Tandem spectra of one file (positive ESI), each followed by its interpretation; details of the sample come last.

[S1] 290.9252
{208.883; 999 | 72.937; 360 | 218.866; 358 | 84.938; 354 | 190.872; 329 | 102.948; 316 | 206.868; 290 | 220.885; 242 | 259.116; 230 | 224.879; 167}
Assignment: Reads as inorganic or metal-containing ion. The spectrum may be mixed. RT = 19.2 min Energy setting: 32.

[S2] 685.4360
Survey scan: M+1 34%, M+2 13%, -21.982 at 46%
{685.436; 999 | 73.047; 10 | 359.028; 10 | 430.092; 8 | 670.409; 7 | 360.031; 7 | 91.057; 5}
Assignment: The ion is C42H63NaO4P+. This ion alone may not settle the call. RT = 19.2 min Energy setting: 32.

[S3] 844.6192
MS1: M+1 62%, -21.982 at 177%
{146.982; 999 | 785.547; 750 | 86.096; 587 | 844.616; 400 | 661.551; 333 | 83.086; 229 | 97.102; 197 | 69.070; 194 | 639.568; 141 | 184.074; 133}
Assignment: Likely formula C48H88NO7P ([M+Na]+, ion C48H88NNaO7P+). RT = 19.2 min Energy setting: 32.
Assigned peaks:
m/z 69.070 C5H9+
m/z 83.086 C6H11+
m/z 86.096 C5H12N+
m/z 97.102 C7H13+
m/z 146.982 C2H5NaO4P+
m/z 184.074 C5H15NO4P+
m/z 639.568 C41H76NaO3+
m/z 785.547 C45H79NaO7P+ loss of C3H9N
m/z 844.616 C48H88NNaO7P+ precursor

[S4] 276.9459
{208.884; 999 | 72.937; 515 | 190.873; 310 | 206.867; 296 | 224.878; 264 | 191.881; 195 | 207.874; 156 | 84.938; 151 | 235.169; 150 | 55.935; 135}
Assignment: Reads as inorganic or metal-containing ion. RT = 19.2 min Energy setting: 32.

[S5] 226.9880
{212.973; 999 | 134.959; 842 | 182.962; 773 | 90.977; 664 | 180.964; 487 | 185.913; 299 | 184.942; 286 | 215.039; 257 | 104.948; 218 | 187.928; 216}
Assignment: Reads as inorganic or metal-containing ion. The spectrum may be mixed. RT = 19.2 min Energy setting: 32.

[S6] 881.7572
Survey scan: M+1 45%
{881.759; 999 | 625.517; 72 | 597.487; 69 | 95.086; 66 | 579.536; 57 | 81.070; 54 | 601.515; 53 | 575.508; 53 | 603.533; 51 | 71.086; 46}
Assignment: Low-mass fragments fit 95.086 C7H11+, 81.070 C6H9+, 71.086 C5H11+. RT = 19.2 min Energy setting: 32.

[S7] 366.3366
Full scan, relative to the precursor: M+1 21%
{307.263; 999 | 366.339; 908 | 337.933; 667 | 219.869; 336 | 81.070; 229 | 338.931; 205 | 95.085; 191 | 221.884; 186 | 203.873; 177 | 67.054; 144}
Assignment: Likely formula C23H44NO2 ([M]+, ion C23H44NO2+). RT = 19.2 min Energy setting: 32.

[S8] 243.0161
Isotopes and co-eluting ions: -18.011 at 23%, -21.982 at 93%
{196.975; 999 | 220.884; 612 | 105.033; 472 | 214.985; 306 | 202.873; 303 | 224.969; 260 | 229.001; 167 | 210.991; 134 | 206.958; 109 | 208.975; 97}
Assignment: Reads as inorganic or metal-containing ion. RT = 19.2 min Energy setting: 32.

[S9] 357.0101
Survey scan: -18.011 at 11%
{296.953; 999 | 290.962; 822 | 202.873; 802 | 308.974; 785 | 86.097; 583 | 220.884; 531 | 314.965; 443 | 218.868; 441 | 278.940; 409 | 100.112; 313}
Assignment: Reads as inorganic or metal-containing ion. RT = 19.2 min Energy setting: 32.

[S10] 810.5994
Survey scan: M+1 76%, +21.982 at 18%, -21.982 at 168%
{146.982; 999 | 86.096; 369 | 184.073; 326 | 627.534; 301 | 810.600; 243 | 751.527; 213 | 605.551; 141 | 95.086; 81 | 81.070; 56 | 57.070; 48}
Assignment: Mass differences fit C3H9N to 751.527. Low-mass fragments fit 95.086 C7H11+, 86.096 C5H12N+, 81.070 C6H9+. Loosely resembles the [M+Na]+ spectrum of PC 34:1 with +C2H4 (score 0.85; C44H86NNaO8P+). RT = 19.3 min Energy setting: 32.

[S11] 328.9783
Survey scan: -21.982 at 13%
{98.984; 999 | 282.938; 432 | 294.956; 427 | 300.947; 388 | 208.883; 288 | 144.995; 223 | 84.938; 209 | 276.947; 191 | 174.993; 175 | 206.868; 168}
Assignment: Reads as inorganic or metal-containing ion. RT = 19.2 min Energy setting: 32.

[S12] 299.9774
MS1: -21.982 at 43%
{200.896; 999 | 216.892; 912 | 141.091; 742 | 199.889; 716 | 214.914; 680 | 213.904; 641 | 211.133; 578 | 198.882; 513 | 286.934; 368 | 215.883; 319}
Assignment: Reads as inorganic or metal-containing ion. RT = 19.3 min Energy setting: 32.

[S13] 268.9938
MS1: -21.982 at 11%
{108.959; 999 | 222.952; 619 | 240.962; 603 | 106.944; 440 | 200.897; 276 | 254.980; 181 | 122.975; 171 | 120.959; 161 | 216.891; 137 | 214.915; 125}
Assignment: Reads as inorganic or metal-containing ion. RT = 19.2 min Energy setting: 32.

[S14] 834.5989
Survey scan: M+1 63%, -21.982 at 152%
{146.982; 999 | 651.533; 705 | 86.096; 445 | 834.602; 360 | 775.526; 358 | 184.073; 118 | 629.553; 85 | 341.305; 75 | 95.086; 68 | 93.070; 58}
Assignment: Likely formula C46H86NO8P ([M+Na]+, ion C46H86NNaO8P+). Likely class: Glycerophospholipids. RT = 19.2 min Energy setting: 32.
Assigned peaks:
m/z 86.096 C5H12N+
m/z 93.070 C7H9+
m/z 95.086 C7H11+
m/z 146.982 C2H5NaO4P+
m/z 341.305 C21H41O3+
m/z 629.553 C41H73O4+
m/z 775.526 C43H77NaO8P+ loss of C3H9N
m/z 834.602 C46H86NNaO8P+ precursor

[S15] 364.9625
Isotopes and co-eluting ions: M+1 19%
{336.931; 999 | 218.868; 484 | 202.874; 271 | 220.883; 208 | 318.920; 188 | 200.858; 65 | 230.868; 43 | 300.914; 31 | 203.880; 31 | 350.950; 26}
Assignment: Reads as inorganic or metal-containing ion. RT = 19.2 min Energy setting: 32.

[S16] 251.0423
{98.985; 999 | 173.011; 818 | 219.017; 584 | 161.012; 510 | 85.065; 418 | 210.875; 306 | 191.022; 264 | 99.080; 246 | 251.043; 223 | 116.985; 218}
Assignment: Mass differences fit CH4O to 219.017. Low-mass fragments fit 99.080 C6H11O+, 85.065 C5H9O+. The spectrum may be mixed. RT = 19.2 min Energy setting: 32.

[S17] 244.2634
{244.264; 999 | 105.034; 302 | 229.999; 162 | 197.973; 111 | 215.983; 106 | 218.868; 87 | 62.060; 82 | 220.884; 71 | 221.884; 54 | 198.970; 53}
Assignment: Likely formula C15H33NO ([M+H]+, ion C15H34NO+). The spectrum may be mixed. RT = 19.2 min Energy setting: 32.

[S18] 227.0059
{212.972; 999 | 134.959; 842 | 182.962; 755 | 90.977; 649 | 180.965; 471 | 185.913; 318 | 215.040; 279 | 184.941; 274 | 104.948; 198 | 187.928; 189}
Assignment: Reads as inorganic or metal-containing ion. The spectrum may be mixed. RT = 19.2 min Energy setting: 32.

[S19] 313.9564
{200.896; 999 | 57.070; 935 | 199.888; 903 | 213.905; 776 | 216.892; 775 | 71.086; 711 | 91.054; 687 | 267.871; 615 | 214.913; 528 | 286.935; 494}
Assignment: Reads as inorganic or metal-containing ion. RT = 19.2 min Energy setting: 32.

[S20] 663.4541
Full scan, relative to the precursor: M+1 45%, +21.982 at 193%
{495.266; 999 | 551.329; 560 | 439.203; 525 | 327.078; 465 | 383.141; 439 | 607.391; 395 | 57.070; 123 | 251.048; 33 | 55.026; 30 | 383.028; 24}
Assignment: [M+H]+ of C42H63O4P; probably Tris(2,4-di-tert-butylphenyl)phosphate, CC(C)(C)c1ccc(OP(=O)(Oc2ccc(C(C)(C)C)cc2C(C)(C)C)Oc2ccc(C(C)(C)C)cc2C(C)(C)C)c(C(C)(C)C)c1 or a near isomer. Likely class: Organic phosphoric acids and derivatives. RT = 19.2 min Energy setting: 32.
Assigned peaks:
m/z 57.070 C4H9+
m/z 327.078 C18H16O4P+
m/z 383.141 C22H24O4P+
m/z 439.203 C26H32O4P+
m/z 495.266 C30H40O4P+
m/z 551.329 C34H48O4P+
m/z 607.391 C38H56O4P+ loss of C4H8
Possible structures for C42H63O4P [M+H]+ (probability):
46% Tris(2,4-di-tert-butylphenyl)phosphate, CC(C)(C)c1ccc(OP(=O)(Oc2ccc(C(C)(C)C)cc2C(C)(C)C)Oc2ccc(C(C)(C)C)cc2C(C)(C)C)c(C(C)(C)C)c1
5% tris(3,5-ditert-butylphenyl) phosphate, CC(C)(C)c1cc(OP(=O)(Oc2cc(C(C)(C)C)cc(C(C)(C)C)c2)Oc2cc(C(C)(C)C)cc(C(C)(C)C)c2)cc(C(C)(C)C)c1
5% tris[2-(2,4,4-trimethylpentan-2-yl)phenyl] phosphate, CC(C)(C)CC(C)(C)c1ccccc1OP(=O)(Oc1ccccc1C(C)(C)CC(C)(C)C)Oc1ccccc1C(C)(C)CC(C)(C)C
44% none of these

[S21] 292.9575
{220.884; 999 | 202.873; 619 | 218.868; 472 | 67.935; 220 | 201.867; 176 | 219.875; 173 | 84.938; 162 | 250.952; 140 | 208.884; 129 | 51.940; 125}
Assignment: Reads as inorganic or metal-containing ion. RT = 19.2 min Energy setting: 32.

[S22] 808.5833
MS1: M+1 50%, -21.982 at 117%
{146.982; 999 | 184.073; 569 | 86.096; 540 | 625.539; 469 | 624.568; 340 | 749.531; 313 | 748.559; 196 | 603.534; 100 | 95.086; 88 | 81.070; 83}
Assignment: Best ion formula, uncertain: C44H84NNaO8P+. Likely class: Glycerophospholipids. A better scan would help confirm this. RT = 19.2 min Energy setting: 32.
Assigned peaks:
m/z 81.070 C6H9+
m/z 86.096 C5H12N+
m/z 95.086 C7H11+
m/z 146.982 C2H5NaO4P+
m/z 624.568 C40H75NNaO2+
m/z 748.559 C42H80NNaO6P+ loss of C2H4O2
m/z 749.531 C41H77NNaO7P+•

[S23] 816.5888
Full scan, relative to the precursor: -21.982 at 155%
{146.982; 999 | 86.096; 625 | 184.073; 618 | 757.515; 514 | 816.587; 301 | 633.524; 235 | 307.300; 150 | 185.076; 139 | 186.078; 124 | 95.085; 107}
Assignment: Best ion formula, uncertain: C46H84NNaO7P+. Likely class: Glycerophospholipids. RT = 19.2 min Energy setting: 32.
Assigned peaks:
m/z 86.096 C5H12N+
m/z 95.085 C7H11+
m/z 146.982 C2H5NaO4P+
m/z 307.300 C21H39O+
m/z 633.524 C43H69O3+
m/z 757.515 C43H75NaO7P+ loss of C3H9N
m/z 816.587 C46H84NNaO7P+ precursor

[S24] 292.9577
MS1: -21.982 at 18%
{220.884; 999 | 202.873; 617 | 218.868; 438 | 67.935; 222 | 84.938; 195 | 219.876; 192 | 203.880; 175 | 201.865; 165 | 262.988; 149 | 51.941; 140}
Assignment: Reads as inorganic or metal-containing ion. RT = 19.2 min Energy setting: 32.

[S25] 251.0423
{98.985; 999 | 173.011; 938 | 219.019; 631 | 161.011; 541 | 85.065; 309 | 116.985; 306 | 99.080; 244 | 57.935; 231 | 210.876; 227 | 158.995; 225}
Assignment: Low-mass fragments fit 99.080 C6H11O+, 85.065 C5H9O+. The spectrum may be mixed. RT = 19.2 min Energy setting: 32.

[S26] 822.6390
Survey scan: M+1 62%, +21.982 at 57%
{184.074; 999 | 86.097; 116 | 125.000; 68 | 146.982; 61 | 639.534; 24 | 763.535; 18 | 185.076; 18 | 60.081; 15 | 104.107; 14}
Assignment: Likely the lipid PC O-40:5 (C48H88NO7P, [M+H]+). RT = 19.2 min Energy setting: 32.
Assigned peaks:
m/z 86.097 C5H12N+
m/z 125.000 C2H6O4P+
m/z 184.074 C5H15NO4P+

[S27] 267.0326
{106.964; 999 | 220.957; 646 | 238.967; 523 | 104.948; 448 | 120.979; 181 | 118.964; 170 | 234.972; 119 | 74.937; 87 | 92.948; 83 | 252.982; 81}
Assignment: Reads as inorganic or metal-containing ion. The spectrum may be mixed. RT = 19.2 min Energy setting: 32.

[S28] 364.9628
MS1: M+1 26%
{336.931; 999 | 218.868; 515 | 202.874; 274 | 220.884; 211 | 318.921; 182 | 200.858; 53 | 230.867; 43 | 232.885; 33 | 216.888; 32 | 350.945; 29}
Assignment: Reads as inorganic or metal-containing ion. RT = 19.3 min Energy setting: 32.

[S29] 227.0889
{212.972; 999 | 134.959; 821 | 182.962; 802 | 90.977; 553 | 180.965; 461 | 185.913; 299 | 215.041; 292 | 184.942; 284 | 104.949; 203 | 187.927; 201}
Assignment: Reads as inorganic or metal-containing ion. The spectrum may be mixed. RT = 19.2 min Energy setting: 32.

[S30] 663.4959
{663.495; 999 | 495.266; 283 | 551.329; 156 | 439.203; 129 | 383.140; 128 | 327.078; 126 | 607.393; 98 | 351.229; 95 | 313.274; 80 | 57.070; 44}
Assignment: Best ion formula, uncertain: C41H68NaO5+. A better scan would help confirm this. The spectrum may be mixed. RT = 19.2 min Energy setting: 32.

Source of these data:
Species: Homo sapiens
MS platform: Thermo Q Exactive HF-X Orbitrap
Sample: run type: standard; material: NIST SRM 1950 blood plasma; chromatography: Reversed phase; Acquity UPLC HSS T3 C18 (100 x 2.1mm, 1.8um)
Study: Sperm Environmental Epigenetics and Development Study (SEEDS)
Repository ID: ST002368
